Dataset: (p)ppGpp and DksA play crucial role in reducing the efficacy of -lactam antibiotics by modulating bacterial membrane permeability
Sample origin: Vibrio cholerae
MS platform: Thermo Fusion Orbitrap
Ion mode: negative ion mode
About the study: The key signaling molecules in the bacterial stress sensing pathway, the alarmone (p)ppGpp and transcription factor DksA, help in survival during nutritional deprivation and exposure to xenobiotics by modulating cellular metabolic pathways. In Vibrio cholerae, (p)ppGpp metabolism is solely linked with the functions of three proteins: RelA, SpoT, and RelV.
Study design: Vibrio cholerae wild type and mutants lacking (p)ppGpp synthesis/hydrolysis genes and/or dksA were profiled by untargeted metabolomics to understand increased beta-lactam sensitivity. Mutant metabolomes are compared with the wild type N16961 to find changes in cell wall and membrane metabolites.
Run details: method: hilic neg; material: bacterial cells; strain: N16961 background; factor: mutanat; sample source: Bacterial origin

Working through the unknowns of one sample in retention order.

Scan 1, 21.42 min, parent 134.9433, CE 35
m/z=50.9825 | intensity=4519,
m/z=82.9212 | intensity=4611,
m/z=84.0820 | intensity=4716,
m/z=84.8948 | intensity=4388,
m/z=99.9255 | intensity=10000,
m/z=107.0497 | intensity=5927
Likely inorganic or metal-containing ion. The spectrum may be mixed.

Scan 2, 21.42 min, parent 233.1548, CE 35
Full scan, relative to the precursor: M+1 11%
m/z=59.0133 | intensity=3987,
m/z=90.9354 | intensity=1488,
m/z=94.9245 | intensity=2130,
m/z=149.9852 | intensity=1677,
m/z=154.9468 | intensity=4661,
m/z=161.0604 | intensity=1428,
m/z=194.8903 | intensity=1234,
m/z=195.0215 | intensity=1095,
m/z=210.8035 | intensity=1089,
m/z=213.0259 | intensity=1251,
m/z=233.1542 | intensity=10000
Tentative composition C15H21O2-.

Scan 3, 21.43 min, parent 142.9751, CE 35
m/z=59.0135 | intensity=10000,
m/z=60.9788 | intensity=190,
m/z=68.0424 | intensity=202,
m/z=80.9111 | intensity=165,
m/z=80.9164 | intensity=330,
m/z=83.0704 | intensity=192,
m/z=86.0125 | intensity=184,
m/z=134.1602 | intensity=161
Tentative composition C2H4ClO5-. This ion alone may not settle the call. The spectrum may be mixed.

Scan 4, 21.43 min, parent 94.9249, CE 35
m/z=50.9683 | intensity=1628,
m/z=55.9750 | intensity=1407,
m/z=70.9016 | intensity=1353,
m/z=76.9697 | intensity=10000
Likely inorganic or metal-containing ion.

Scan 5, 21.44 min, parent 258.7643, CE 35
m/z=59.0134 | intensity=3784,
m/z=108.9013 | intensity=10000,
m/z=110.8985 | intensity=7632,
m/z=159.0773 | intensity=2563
Likely inorganic or metal-containing ion. This scan alone may not settle the call.

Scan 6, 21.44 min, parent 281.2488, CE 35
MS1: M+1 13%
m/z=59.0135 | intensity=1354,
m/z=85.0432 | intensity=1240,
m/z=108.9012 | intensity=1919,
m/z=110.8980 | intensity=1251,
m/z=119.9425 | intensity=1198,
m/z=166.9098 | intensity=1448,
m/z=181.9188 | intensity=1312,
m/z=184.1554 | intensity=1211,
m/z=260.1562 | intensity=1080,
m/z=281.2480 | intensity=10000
Tentative composition C18H33O2-. This scan alone may not settle the call.

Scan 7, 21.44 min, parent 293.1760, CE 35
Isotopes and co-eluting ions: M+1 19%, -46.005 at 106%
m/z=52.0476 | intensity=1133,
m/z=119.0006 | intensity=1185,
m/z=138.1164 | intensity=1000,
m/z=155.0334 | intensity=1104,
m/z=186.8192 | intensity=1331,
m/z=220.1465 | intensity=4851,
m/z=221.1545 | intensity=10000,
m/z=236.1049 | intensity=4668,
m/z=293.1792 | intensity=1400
Tentative formulas, best first: C17H25O4-, score 0.86.

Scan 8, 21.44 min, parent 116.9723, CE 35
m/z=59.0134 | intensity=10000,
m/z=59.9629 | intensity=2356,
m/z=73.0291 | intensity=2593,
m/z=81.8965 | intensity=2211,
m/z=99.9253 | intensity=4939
No annotation.

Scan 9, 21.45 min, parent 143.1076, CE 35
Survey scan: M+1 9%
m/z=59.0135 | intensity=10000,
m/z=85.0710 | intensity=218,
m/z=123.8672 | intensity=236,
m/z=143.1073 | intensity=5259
C8H15O2-; most likely C8H16O2 as [M-H]-. No structure assigned.
Structure candidates for C8H16O2 [M-H]-, most likely first: Hexyl acetate, CCCCCCOC(C)=O 0.25 | other 0.75
Peak formulas, by exact mass: m/z 59.0135 C2H3O2- | m/z 143.1073 C8H15O2- (precursor)

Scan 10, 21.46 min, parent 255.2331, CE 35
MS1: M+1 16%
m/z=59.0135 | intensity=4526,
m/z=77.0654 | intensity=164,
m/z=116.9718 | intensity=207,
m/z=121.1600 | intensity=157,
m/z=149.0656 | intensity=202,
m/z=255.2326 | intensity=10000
C16H31O2-; most likely C16H32O2 as [M-H]-. No structure assigned.
Structure candidates for C16H32O2 [M-H]-, most likely first: tetradecan-2-yl acetate, CCCCCCCCCCCCC(C)OC(C)=O 0.05 | Tetradecyl acetate, CCCCCCCCCCCCCCOC(C)=O 0.04 | tetradecan-6-yl acetate, CCCCCCCCC(CCCCC)OC(C)=O 0.04 | tetradecan-7-yl acetate, CCCCCCCC(CCCCCC)OC(C)=O 0.04 | other 0.83
Peak formulas, by exact mass: m/z 59.0135 C2H3O2- | m/z 255.2326 C16H31O2- (precursor)

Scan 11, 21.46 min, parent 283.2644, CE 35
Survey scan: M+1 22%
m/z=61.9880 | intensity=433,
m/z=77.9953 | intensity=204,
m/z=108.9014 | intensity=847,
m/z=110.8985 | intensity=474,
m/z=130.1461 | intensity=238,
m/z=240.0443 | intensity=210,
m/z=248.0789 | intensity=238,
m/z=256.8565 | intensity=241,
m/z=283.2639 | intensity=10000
Tentative composition C18H35O2-.

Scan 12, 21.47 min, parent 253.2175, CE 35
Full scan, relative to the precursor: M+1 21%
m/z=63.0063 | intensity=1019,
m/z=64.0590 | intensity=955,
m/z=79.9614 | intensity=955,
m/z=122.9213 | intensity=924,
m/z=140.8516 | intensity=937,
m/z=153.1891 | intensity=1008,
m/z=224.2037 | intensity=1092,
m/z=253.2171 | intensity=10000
Tentative composition C16H29O2-.

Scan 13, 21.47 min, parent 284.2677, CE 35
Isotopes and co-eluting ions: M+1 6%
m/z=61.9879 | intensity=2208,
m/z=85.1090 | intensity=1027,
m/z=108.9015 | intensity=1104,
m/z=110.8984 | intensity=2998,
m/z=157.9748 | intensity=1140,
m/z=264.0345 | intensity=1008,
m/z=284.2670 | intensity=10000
Tentative composition C18H35O2-. What was isolated is the M+1 isotope of that ion.

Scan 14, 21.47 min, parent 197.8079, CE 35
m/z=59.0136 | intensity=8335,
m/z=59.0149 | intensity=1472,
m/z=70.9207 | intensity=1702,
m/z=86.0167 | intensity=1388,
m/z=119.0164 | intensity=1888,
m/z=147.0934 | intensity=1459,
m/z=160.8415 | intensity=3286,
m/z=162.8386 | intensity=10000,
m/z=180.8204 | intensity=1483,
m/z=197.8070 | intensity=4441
Likely inorganic or metal-containing ion.

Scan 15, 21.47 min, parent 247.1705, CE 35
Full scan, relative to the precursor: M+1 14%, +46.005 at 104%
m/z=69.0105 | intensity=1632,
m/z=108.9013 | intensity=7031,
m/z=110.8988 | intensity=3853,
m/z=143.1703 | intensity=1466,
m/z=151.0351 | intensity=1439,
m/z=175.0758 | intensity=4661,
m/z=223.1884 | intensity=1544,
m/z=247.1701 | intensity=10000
The ion is C16H23O2-. This scan alone may not settle the call. Much of the strong signal is not assigned to this ion.

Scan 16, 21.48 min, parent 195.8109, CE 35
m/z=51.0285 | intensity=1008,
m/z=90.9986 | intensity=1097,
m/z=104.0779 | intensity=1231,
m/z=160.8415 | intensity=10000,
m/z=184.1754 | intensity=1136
Likely inorganic or metal-containing ion. This scan alone may not settle the call.

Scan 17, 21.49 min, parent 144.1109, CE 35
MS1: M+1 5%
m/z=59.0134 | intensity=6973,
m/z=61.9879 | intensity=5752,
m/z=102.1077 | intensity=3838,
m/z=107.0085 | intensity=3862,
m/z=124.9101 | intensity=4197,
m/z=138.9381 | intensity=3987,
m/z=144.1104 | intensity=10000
Tentative composition C8H15O2-. What was isolated is the M+1 isotope of that ion.

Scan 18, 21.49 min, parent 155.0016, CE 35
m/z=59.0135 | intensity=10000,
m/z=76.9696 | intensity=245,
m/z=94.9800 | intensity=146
Tentative composition C3H7O5S-. The call may need more than this one scan.
Structure candidates for C3H8O5S [M-H]-, most likely first: LLQ, O=S(=O)(O)CC(O)CO 0.45 | 2,2-dihydroxypropane-1-sulfonic acid, CC(O)(O)CS(=O)(=O)O 0.03 | other 0.52
Peak formulas, by exact mass: m/z 59.0135 C2H3O2-

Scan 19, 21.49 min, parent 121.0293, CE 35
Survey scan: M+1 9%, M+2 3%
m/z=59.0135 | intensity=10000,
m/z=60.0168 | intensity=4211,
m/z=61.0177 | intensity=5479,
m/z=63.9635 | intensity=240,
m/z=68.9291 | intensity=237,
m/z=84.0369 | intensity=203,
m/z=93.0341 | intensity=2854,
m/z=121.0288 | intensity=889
C7H5O2-; most likely C7H6O2 as [M-H]-. No structure assigned.

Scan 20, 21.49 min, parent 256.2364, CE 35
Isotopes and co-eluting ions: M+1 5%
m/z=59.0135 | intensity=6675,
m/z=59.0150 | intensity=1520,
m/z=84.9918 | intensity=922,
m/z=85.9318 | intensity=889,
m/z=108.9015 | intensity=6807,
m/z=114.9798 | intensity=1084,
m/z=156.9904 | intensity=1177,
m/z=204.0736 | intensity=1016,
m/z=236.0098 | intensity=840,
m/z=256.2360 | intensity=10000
The ion is C16H31O2-. What was isolated is the M+1 isotope of that ion.

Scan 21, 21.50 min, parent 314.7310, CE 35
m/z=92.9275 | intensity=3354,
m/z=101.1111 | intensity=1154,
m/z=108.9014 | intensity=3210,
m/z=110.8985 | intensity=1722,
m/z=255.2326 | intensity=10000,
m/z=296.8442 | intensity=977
Likely inorganic or metal-containing ion.

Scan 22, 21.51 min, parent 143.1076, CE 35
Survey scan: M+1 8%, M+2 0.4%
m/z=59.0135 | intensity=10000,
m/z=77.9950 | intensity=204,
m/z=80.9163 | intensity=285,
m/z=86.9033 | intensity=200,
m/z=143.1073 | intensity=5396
C8H15O2-; most likely C8H16O2 as [M-H]-. No structure assigned.
Structure candidates for C8H16O2 [M-H]-, most likely first: Hexyl acetate, CCCCCCOC(C)=O 0.25 | other 0.75
Peak formulas, by exact mass: m/z 59.0135 C2H3O2- | m/z 143.1073 C8H15O2- (precursor)
